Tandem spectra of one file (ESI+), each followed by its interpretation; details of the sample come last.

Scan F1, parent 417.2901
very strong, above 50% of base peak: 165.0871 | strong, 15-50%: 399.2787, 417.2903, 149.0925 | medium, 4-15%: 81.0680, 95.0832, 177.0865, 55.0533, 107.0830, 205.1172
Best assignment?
Losses from the precursor: H2O to 399.2787. By mass alone: 55.0533 C4H7+. Eluted at 512 s.

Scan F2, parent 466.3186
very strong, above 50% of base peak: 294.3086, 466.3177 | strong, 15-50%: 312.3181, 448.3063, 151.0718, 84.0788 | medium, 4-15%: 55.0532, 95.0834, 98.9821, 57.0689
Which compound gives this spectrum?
Losses from the precursor: H2O to 448.3063. By mass alone: 57.0689 C4H9+, 55.0532 C4H7+. Eluted at 513 s.

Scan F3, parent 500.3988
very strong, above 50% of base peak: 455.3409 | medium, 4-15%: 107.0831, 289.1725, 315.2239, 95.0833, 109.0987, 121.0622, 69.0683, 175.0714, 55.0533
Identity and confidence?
Tentative composition C32H52NO3+. The selected precursor is its M+2 isotope peak. Eluted at 514 s.

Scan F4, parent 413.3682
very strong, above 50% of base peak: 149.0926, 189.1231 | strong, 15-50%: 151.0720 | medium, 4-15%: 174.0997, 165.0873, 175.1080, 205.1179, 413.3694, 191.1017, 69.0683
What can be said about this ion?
By mass alone: 69.0683 C5H9+. Eluted at 517 s.

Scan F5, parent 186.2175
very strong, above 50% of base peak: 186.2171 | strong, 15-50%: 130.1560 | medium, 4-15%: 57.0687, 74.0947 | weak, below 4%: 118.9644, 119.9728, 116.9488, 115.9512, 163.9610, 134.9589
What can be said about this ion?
Losses from the precursor: C4H8 to 130.1560. Eluted at 517 s.

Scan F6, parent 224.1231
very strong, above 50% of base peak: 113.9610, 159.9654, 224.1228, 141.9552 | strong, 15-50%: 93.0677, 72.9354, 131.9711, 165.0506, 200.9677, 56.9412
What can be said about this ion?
Losses from the precursor: C3H9N to 165.0506. Eluted at 517 s.

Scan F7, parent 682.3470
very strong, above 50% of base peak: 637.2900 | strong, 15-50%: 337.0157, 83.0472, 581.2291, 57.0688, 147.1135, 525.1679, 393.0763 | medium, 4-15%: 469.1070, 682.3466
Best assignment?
Losses from the precursor: C2H7N to 637.2900. By mass alone: 57.0688 C4H9+. Eluted at 520 s.

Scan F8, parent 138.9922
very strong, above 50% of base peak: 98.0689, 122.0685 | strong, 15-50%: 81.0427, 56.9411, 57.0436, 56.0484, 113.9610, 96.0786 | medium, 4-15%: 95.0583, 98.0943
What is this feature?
Unassigned. Eluted at 521 s.

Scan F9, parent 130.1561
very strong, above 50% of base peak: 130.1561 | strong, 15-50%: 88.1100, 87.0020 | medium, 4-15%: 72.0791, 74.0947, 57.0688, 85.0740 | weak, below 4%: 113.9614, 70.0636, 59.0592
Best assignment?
Losses from the precursor: C3H6 to 88.1100, C4H8 to 74.0947. By mass alone: 72.0791 C4H10N+, 57.0688 C4H9+. Eluted at 521 s.

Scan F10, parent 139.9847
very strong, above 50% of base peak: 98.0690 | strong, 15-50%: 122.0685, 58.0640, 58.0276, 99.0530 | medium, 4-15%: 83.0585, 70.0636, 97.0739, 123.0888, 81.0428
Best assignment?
Unassigned. Eluted at 522 s.

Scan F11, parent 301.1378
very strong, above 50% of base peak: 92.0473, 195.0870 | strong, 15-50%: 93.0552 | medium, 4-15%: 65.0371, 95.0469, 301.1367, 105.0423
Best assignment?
Ranked ion formulas (unconfirmed): C13H21N2O6+ (73% of fragment height). Eluted at 528 s.

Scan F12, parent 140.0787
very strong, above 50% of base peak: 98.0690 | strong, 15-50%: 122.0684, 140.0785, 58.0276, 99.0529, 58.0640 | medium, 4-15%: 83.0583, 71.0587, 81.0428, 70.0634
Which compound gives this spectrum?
Losses from the precursor: H2O to 122.0684, C2H2O to 98.0690. By mass alone: 71.0587 C3H7N2+, 58.0640 C3H8N+, 58.0276 C2H4NO+. Ranked ion formulas (unconfirmed): C4H11N3NaO+ (81% of fragment height). Eluted at 528 s.

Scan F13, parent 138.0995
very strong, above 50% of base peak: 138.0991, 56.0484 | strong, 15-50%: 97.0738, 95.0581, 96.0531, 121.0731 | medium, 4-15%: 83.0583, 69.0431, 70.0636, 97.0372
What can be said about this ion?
Losses from the precursor: NH3 to 121.0731, C3H6 to 96.0531. By mass alone: 70.0636 C4H8N+, 69.0431 C3H5N2+, 56.0484 C3H6N+. Ranked ion formulas (unconfirmed): C5H13N3Na+ (82% of fragment height). Eluted at 530 s.

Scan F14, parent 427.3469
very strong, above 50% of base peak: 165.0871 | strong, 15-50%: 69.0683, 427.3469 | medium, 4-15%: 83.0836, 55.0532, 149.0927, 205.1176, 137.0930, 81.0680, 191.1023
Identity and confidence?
By mass alone: 69.0683 C5H9+, 55.0532 C4H7+. Eluted at 533 s.

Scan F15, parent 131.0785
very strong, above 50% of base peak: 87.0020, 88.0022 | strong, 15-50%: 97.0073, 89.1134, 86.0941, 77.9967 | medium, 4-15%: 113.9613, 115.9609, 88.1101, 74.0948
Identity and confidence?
Not annotated. Eluted at 535 s.

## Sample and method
Organism: Mus musculus
Acquired on: Q Exactive
Study: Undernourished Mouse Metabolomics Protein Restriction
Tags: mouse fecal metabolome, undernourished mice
